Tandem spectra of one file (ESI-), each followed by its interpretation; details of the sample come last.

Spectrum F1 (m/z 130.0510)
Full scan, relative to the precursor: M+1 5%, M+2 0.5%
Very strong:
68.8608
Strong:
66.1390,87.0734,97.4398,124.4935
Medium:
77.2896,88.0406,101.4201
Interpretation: Tentative composition C5H8NO3-. May be an in-source fragment. Some main peaks are unassigned, so the spectrum may be mixed. Eluted at 83 s. CE 30.

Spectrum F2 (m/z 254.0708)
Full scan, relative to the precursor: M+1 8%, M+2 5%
Very strong:
254.0705 [C8H16NO6S- precursor]
Medium:
124.0073 [C2H6NO3S-]
Weak:
79.9579,80.9651 [HO3S-],95.0251,106.9807 [C2H3O3S-],124.0404,152.0023 [C3H6NO4S-],210.0894
Interpretation: [M-H]- of C8H17NO6S; best candidate, uncertain: CC(C)(CO)C(O)C(=O)NCCS(=O)(=O)O. Likely class: Fatty Acyls. Eluted at 83 s. CE 30.
Chance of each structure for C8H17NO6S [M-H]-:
  CC(C)(CO)C(O)C(=O)NCCS(=O)(=O)O 0.59
  none of these 0.41

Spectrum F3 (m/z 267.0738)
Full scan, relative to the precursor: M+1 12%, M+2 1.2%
Very strong:
135.0313 [C5H3N4O-],267.0736 [C10H11N4O5- precursor]
Interpretation: Tentatively Inosine, O=c1nc[nH]c2c1ncn2C1OC(CO)C(O)C1O or a related isomer (C10H12N4O5, [M-H]-). Eluted at 84 s. CE 30.
Chance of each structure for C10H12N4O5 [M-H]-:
  Inosine, O=c1nc[nH]c2c1ncn2C1OC(CO)C(O)C1O 0.41
  Allopurinol riboside, OCC1OC(n2ncc3c(O)ncnc32)C(O)C1O 0.13
  O=c1c2[nH]cnc2ncn1C1OC(CO)C(O)C1O 0.04
  none of these 0.42

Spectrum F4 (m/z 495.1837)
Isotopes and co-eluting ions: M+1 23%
Very strong:
119.0349 [C4H7O4-]
Strong:
59.0139 [C2H3O2-],89.0245 [C3H5O3-],101.0244 [C4H5O3-],220.0828 [C8H14NO6-]
Medium:
100.0404 [C4H6NO2-],142.0507 [C6H8NO3-]
Weak:
71.0139 [C3H3O2-],83.0140 [C4H3O2-],154.0512 [C7H8NO3-],160.0617,184.0625,202.0732,345.1308 [C14H21N2O8-],405.1515,495.1888 [C19H31N2O13- precursor]
Interpretation: [M-H]- of C19H32N2O13; best candidate, uncertain: (NAG)(NAM)-None, CC(=O)NC1C(OC2C(CO)OC(O)C(NC(C)=O)C2OC(C)C(=O)O)OC(CO)C(O)C1O. Likely class: Organooxygen compounds. Eluted at 84 s. CE 30.
Chance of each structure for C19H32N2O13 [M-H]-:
  (NAG)(NAM)-None, CC(=O)NC1C(OC2C(CO)OC(O)C(NC(C)=O)C2OC(C)C(=O)O)OC(CO)C(O)C1O 0.55
  CC(=O)NC(C=O)C(OC(C)C(=O)O)C(OC1OC(CO)C(O)C(O)C1NC(C)=O)C(O)CO 0.06
  CC(=O)NC1C(OC2C(O)C(CO)OC(OC(C=O)CO)C2NC(C)=O)OC(CO)C(O)C1O 0.04
  CCOC(=O)CC(=O)NC1C(O)OC(CO)C(OC2OC(CO)C(O)C(O)C2NC(C)=O)C1O 0.03
  CC(=O)NC1C(O)OC(CO)C(O)C1OC(C)(C(=O)O)C1OC(CO)C(O)C(O)C1NC(C)=O 0.03
  none of these 0.29

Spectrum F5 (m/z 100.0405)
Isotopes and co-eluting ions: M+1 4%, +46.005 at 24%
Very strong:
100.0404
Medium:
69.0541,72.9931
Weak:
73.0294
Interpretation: Likely formula C4H7NO2 ([M-H]-, ion C4H6NO2-). Eluted at 85 s. CE 30.

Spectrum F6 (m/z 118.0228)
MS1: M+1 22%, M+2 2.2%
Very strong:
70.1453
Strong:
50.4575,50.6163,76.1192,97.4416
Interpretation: Tentative composition C4H5O4-. The selected precursor is its M+1 isotope peak. Eluted at 86 s. CE 30.

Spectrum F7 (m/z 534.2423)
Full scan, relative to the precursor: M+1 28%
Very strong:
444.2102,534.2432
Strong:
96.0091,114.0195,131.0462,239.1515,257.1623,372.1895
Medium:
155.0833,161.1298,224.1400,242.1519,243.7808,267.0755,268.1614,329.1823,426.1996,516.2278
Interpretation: Neutral losses: C6H10O5 to 372.1895. Formula: undetermined. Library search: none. Eluted at 87 s. CE 30.

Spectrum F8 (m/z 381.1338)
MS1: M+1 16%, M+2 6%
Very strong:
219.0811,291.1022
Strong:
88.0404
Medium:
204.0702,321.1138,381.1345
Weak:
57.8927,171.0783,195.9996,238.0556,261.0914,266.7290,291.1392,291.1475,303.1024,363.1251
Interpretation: Neutral losses: C6H10O5 to 219.0811. Ranked ion formulas (unconfirmed): C16H22N4O5P- 0.76. Top candidate: [M-H]- of C16H23N4O5P. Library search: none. Eluted at 88 s. CE 30.

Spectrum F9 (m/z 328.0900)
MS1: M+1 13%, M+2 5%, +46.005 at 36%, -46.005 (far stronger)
Very strong:
282.0851 [C10H12N5O5- (loss of CH2O2)]
Strong:
55.9907,57.9561,150.0423 [C5H4N5O-],212.1042 [C9H14N3O3-],213.0905,228.2029
Medium:
54.0792,79.9125,115.0037 [C4H3O4-],132.0301 [C4H6NO4-]
Interpretation: Tentative composition C11H14N5O7-. Eluted at 88 s. CE 30.

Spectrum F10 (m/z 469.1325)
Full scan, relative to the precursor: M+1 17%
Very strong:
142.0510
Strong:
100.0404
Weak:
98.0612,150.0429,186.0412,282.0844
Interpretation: Ranked ion formulas (unconfirmed): C17H29N2O9S2- 0.46. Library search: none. Eluted at 88 s. CE 30.

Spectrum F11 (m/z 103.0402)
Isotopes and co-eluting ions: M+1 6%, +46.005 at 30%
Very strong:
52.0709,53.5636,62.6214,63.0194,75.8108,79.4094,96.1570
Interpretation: Tentative composition C4H7O3-. A better scan would help confirm this. Some main peaks are unassigned, so the spectrum may be mixed. Eluted at 89 s. CE 30.

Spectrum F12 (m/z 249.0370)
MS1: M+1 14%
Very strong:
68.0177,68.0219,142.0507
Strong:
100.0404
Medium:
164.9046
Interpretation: Tentative composition C8H11N2O5S-. The selected precursor is its M+2 isotope peak. Eluted at 89 s. CE 30.

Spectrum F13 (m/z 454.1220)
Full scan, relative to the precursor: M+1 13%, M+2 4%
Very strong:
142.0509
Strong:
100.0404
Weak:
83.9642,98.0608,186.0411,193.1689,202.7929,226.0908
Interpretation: Formula: undetermined. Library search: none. Eluted at 89 s. CE 30.

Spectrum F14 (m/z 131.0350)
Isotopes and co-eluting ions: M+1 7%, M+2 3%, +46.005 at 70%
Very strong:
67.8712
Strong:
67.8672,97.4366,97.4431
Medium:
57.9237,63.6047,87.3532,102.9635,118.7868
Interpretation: Composition C5H7O4-; not identified further. A better scan would help confirm this. Some main peaks are unassigned, so the spectrum may be mixed. Eluted at 90 s. CE 30.

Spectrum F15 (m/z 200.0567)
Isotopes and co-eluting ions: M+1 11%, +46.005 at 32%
Very strong:
156.0668 [C7H10NO3- (loss of CO2)],200.0566 [C8H10NO5- precursor]
Strong:
70.0297 [C3H4NO-],112.0769 [C6H10NO- (loss of C2O4)],138.0564 [C7H8NO2- (loss of CH2O3)],182.0460 [C8H8NO4- (loss of H2O)]
Medium:
82.0300 [C4H4NO-],128.0354 [C5H6NO3- (loss of C3H4O2)]
Weak:
87.1081,94.0292 [C5H4NO-],110.0607 [C6H8NO- (loss of C2H2O4)],137.8865,157.0700,172.9762
Interpretation: [M-H]- of C8H11NO5; best candidate, uncertain: 2-(prop-2-enoylamino)pentanedioic acid, C=CC(=O)NC(CCC(=O)O)C(=O)O. Likely class: Carboxylic acids and derivatives. Eluted at 90 s. CE 30.
Chance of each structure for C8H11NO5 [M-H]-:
  2-(prop-2-enoylamino)pentanedioic acid, C=CC(=O)NC(CCC(=O)O)C(=O)O 0.53
  O=CC=CNC(CCC(=O)O)C(=O)O (in silico) 0.03
  none of these 0.44

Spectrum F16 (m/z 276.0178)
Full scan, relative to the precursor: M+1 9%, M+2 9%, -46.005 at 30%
Very strong:
186.0223 [C7H8NO3S- (loss of C2H2O4)],248.0228 [C8H10NO6S- (loss of CO)]
Strong:
204.0329 [C7H10NO4S- (loss of C2O3)]
Medium:
102.9486,230.0113,232.0283 [C8H10NO5S- (loss of CO2)]
Weak:
50.0443,63.9326,103.9201,110.0248 [C5H4NO2-],128.0362 [C5H6NO3-],130.0874,196.0623 [C9H10NO4- (loss of SO3)],276.0178 [C9H10NO7S- precursor]
Interpretation: Tentative composition C9H10NO7S-. Eluted at 92 s. CE 30.

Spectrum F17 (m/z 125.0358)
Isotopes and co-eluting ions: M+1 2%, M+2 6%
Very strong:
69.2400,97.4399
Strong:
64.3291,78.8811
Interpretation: Tentative composition C5H5N2O2-. A better scan would help confirm this. Some main peaks are unassigned, so the spectrum may be mixed. Eluted at 93 s. CE 30.

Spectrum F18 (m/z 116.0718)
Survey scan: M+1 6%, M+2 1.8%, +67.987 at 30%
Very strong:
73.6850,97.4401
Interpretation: Composition C5H10NO2-; not identified further. A better scan would help confirm this. Some main peaks are unassigned, so the spectrum may be mixed. Eluted at 93 s. CE 30.

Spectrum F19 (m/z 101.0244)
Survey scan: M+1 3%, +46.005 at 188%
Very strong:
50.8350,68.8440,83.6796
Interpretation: Tentative composition C4H5O3-. This ion alone may not settle the call. Some main peaks are unassigned, so the spectrum may be mixed. Eluted at 93 s. CE 30.

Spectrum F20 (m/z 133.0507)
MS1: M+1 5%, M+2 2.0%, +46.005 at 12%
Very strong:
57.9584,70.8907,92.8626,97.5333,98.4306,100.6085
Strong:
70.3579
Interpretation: Composition C5H9O4-; not identified further. Some main peaks are unassigned, so the spectrum may be mixed. Eluted at 93 s. CE 30.

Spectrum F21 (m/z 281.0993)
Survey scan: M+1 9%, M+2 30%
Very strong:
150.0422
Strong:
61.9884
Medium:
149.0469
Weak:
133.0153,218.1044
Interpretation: Ranked ion formulas (unconfirmed): C10H21N2O3S2- 0.30. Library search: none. Eluted at 94 s. CE 30.

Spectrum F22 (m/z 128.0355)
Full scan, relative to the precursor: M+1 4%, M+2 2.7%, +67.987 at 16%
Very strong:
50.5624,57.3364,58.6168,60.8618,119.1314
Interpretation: Tentative composition C5H6NO3-. This ion alone may not settle the call. Some main peaks are unassigned, so the spectrum may be mixed. Eluted at 94 s. CE 30.

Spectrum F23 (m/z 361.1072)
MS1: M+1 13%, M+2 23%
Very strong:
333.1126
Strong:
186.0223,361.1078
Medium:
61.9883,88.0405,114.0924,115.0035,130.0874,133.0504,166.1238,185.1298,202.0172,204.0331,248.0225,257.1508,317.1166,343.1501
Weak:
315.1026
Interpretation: Neutral losses: CO to 333.1126, CO2 to 317.1166. Ranked ion formulas (unconfirmed): C14H21N2O7S- 0.57. If C14H21N2O7S-: assigned ions: 333.1126 C13H21N2O6S-, 317.1166 C13H21N2O5S-, 315.1026 C13H19N2O5S-, 257.1508 C12H21N2O4-, 248.0225 C8H10NO6S-, 204.0331 C7H10NO4S-, 202.0172 C7H8NO4S-, 185.1298 C9H17N2O2-, 166.1238 C10H16NO-, 133.0504 C5H9O4-, 130.0874 C6H12NO2-, 115.0035 C4H3O4-, 114.0924 C6H12NO-, 88.0405 C3H6NO2-. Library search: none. Eluted at 95 s. CE 30.

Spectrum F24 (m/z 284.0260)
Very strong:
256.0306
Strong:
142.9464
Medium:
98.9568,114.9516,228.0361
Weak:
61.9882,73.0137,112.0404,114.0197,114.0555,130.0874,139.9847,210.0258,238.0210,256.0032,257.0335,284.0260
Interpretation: Neutral losses: CO to 256.0306. Ranked ion formulas (unconfirmed): C10H13Cl2FNO3- 0.35. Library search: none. Eluted at 96 s. CE 30.

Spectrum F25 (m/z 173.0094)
Very strong:
111.0087 [C5H3O3- (loss of CH2O3)]
Medium:
85.0294 [C4H5O2- (loss of C2O4)],111.0450,116.0716,129.1033,154.9986,173.0096 [C6H5O6- precursor]
Weak:
72.9930 [C2HO3-],73.0405,83.0140,129.0555,131.0823
Interpretation: Likely formula C6H6O6 ([M-H]-, ion C6H5O6-). The spectrum may be mixed. Eluted at 96 s. CE 30.
Chance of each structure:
  Citric acid, O=C(O)CC(O)(CC(=O)O)C(=O)O as [M-H-H2O]- 0.07
  4-hydroxy-2,6-dioxooxane-4-carboxylic acid, O=C1CC(O)(C(=O)O)CC(=O)O1 as [M-H]- (in silico) 0.05
  Aconitic acid, O=C(O)C=C(CC(=O)O)C(=O)O as [M-H]- 0.04
  3,4-dihydroxyhexa-2,4-dienedioic acid, O=C(O)C=C(O)C(O)=CC(=O)O as [M-H]- 0.03
  none of these 0.81

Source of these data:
MS platform: Thermo Scientific Q Exactive Plus
Repository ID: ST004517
